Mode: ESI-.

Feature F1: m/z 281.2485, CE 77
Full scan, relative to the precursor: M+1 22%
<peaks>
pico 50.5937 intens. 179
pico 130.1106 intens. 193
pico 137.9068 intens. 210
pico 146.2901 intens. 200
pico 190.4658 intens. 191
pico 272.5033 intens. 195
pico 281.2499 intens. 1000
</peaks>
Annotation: The ion is C18H33O2-. This scan alone may not settle the call. Much of the strong signal is not assigned to this ion. It comes off at 1105 s.

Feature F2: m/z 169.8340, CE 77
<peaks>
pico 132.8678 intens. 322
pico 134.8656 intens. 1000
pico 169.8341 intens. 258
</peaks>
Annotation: Likely inorganic or metal-containing ion. Estimated probability 0.65. It comes off at 1108 s.

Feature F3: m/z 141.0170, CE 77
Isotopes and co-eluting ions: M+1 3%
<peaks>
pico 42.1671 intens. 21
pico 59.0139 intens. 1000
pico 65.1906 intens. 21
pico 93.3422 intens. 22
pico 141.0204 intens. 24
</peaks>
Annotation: Ion formula probably C4H6NaO4-. Another ion of the same compound would help confirm this. Estimated probability 0.87. It comes off at 1106 s.
Fragment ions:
- 59.0139 = C2H3O2- (C2H3NaO2 lost)

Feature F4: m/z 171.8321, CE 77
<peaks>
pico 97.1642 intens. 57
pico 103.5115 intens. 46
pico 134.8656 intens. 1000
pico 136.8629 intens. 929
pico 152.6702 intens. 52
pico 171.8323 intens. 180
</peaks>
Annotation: Likely inorganic or metal-containing ion. This scan alone may not settle the call. Estimated probability 0.78. It comes off at 1108 s.

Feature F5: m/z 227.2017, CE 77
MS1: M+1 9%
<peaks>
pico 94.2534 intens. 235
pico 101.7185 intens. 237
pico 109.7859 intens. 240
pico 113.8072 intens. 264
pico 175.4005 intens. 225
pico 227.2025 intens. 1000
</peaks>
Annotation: Ion formula probably C14H27O2-. This scan alone may not settle the call. Much of the strong signal is not assigned to this ion. It comes off at 1108 s.

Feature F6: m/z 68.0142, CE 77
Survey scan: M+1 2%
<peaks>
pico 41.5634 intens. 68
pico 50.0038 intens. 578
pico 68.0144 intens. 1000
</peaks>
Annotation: Likely formula C3H3NO ([M-H]-, ion C3H2NO-). This scan alone may not settle the call. Estimated probability 0.83. It comes off at 1107 s.
Fragment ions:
- 50.0038 = C3N- (H2O lost)
- 68.0144 = C3H2NO- (precursor)

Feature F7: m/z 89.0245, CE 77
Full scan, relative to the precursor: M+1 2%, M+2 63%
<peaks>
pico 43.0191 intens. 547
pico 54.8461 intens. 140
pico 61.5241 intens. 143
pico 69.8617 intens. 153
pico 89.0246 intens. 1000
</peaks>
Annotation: The ion is C3H5O3-. This scan alone may not settle the call. Estimated probability 0.98. It comes off at 1105 s.
Fragment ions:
- 43.0191 = C2H3O- (CH2O2 lost)
- 89.0246 = C3H5O3- (precursor)

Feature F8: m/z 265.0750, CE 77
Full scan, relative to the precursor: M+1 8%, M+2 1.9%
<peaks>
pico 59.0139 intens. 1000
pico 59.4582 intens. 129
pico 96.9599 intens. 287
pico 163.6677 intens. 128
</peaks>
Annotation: The ion is C10H17O6S-. This scan alone may not settle the call. Estimated probability 0.94. It comes off at 1107 s.
Fragment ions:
- 59.0139 = C2H3O2-
- 96.9599 = HO4S-

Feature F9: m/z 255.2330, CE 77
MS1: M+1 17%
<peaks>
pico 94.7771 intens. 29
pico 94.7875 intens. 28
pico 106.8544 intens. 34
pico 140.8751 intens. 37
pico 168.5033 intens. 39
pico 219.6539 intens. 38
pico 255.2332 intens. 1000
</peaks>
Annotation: The ion is C16H31O2-. This scan alone may not settle the call. It comes off at 1104 s.

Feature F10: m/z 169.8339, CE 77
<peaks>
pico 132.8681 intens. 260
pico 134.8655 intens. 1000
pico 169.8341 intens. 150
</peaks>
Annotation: Likely inorganic or metal-containing ion. This scan alone may not settle the call. Estimated probability 0.78. It comes off at 1105 s.

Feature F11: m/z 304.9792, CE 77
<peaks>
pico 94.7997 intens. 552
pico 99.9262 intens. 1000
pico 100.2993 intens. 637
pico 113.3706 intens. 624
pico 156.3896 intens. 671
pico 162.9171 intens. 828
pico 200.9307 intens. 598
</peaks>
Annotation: Likely inorganic or metal-containing ion. Estimated probability 0.80. It comes off at 1106 s.

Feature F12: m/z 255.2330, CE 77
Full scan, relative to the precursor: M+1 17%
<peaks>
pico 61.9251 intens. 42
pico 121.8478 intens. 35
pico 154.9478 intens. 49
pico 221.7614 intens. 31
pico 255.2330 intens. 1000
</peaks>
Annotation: The ion is C16H31O2-. It comes off at 1108 s.

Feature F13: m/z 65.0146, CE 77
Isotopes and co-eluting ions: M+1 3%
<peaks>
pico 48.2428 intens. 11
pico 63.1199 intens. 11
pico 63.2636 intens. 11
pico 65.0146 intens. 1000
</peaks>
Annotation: The ion is C3HN2-. This scan alone may not settle the call. It comes off at 1105 s.

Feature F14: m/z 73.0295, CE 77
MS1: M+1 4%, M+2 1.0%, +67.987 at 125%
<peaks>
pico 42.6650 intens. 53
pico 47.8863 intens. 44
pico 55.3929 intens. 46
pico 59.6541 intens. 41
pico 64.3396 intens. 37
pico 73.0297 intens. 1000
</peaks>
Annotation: Ion formula probably C3H5O2-. This scan alone may not settle the call. It comes off at 1105 s.

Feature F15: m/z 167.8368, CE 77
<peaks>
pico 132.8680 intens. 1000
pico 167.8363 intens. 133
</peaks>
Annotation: Likely inorganic or metal-containing ion. This scan alone may not settle the call. Estimated probability 0.78. It comes off at 1105 s.

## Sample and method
Organism: Escherichia coli
MS platform: Thermo Orbitrap Exploris 240
Preparation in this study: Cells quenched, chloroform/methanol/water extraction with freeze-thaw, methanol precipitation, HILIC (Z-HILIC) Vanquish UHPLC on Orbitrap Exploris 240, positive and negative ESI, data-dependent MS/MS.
Treatment: untreated growth control
Strain: clinical isolate
Time: 2 h
Material: bacterial cell pellet
Run details: sample source: E coli bacteria medium supernatant
Title: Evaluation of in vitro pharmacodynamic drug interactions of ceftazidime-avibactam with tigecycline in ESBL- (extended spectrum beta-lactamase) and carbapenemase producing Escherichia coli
